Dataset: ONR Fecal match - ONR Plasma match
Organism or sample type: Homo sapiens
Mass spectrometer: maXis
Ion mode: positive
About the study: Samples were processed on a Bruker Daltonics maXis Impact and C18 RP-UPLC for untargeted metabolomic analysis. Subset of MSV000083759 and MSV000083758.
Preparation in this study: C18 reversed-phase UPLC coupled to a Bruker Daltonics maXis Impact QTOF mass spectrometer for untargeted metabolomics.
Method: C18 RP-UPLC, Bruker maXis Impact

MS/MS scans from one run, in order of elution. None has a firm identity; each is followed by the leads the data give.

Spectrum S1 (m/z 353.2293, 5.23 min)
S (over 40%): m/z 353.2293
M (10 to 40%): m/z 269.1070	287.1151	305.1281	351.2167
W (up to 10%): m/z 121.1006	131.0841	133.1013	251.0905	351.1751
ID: Ion formula C18H34NaO5+; adduct and structure open. This scan alone may not settle the call.

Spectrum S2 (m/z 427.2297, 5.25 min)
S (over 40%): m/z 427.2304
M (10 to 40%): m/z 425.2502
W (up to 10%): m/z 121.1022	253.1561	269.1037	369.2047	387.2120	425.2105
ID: Ion formula C20H36NaO8+; adduct and structure open. This scan alone may not settle the call.

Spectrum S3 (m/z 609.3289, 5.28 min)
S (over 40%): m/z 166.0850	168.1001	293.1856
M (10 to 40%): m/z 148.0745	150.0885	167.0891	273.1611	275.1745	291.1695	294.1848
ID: Ion C33H45N4O7+, likely [M+H]+ of C33H44N4O7; structure open. Likely class: Tetrapyrroles and derivatives.
Candidates for C33H44N4O7 [M+H]+, with the chance of each: CCC1=C(C)C(Cc2[nH]c(Cc3[nH]c(CC4NC(=O)C(C)=C4CCO)c(C)c3CCC(=O)O)c(CCC(=O)O)c2C)NC1=O (10%); not listed (90%)
Assigned peaks: 148.0745: C9H10NO+; 166.0850: C9H12NO2+; 168.1001: C9H14NO2+; 273.1611: C21H21+; 275.1745: C16H23N2O2+; 294.1848: C20H24NO+

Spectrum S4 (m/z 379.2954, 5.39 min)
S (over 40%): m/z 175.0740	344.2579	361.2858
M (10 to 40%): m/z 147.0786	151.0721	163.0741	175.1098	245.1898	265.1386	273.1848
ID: Ion C22H39N2O3+, likely [M+H]+ of C22H38N2O3; structure open.
Assigned peaks: 147.0786: C10H11O+; 163.0741: C10H11O2+; 175.0740: C11H11O2+; 175.1098: C12H15O+; 245.1898: C17H25O+; 344.2579: C22H34NO2+

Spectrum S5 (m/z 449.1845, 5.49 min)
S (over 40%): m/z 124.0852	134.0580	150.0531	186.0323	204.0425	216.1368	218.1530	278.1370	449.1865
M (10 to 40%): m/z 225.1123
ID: Ranked ion formulas (unconfirmed): C21H29N4O5S+ (score 0.09, explains 94%). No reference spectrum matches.

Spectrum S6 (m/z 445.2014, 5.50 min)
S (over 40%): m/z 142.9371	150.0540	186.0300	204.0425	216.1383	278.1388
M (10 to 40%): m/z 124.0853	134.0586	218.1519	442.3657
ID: No confident formula. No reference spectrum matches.

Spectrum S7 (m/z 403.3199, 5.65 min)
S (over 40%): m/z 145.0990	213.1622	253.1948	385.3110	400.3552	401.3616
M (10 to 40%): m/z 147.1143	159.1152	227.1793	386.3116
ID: Ion C26H43O3+, likely [M+H-2H2O]+ of C26H46O5; structure open. Likely class: Steroids and steroid derivatives.
Candidates for C26H46O5 [M+H-2H2O]+, with the chance of each: CC(CCC(O)CCO)C1CCC2C3C(O)CC4CC(O)CCC4(C)C3CC(O)C12C (12%); CC(O)C(O)CCC(C)C1CCC2C3C(O)CC4CC(O)CCC4(C)C3CC(O)C12C (4%); CC(CCCC(O)CO)C1CCC2C3C(O)CC4CC(O)CCC4(C)C3CC(O)C12C (in silico) (4%); not listed (80%)
Assigned peaks: 145.0990: C11H13+; 147.1143: C11H15+; 159.1152: C12H15+; 213.1622: C16H21+; 227.1793: C17H23+

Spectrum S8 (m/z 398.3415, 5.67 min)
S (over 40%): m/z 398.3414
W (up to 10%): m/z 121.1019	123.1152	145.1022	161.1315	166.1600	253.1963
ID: Best ion formula, uncertain: C27H44NO+.

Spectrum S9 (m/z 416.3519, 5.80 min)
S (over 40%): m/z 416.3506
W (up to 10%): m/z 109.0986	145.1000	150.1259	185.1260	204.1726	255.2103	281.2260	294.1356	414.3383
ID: Ion C27H46NO2+, likely [M+H]+ of C27H45NO2; structure open.

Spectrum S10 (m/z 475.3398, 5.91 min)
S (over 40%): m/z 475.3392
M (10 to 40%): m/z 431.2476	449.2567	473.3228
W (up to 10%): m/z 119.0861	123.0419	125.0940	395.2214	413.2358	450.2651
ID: Best ion formula, uncertain: C27H48NaO5+. Another ion of the same compound would help confirm this.

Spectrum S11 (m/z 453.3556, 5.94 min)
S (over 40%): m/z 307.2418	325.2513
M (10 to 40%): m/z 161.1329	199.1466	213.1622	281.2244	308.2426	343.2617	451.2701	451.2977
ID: Best ion formula, uncertain: C27H49O5+. Some main peaks are unassigned, so the spectrum may be mixed.

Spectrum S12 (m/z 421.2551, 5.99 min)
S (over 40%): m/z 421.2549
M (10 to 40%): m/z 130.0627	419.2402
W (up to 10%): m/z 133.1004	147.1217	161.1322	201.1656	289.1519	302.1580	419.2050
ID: Ion formula C22H38NaO6+; adduct and structure open. This scan alone may not settle the call.

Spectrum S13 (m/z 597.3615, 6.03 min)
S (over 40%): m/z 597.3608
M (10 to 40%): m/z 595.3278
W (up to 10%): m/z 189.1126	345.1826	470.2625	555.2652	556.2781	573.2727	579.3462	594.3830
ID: Best ion formula, uncertain: C33H49N4O6+. This scan alone may not settle the call.

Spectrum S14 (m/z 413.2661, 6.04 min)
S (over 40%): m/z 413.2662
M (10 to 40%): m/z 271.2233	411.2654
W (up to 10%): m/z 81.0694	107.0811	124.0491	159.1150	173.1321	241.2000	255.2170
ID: Best ion formula, uncertain: C24H38NaO4+.
Candidates for C24H38O4 [M+Na]+, with the chance of each: 3a,7k-chenodeoxy-cholic-acid, CC(CCC(=O)O)C1CCC2C3C(=O)CC4CC(O)CCC4(C)C3CCC12C (15%); not listed (85%)
Assigned peaks: 81.0694: C6H9+; 159.1150: C12H15+; 173.1321: C13H17+; 271.2233: C16H31O3+; 413.2662: precursor

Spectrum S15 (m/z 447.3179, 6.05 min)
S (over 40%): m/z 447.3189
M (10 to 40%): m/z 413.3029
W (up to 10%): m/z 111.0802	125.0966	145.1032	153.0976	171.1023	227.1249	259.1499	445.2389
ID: Low-mass fragments fit 111.0802 C7H11O+. No confident formula. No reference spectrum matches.
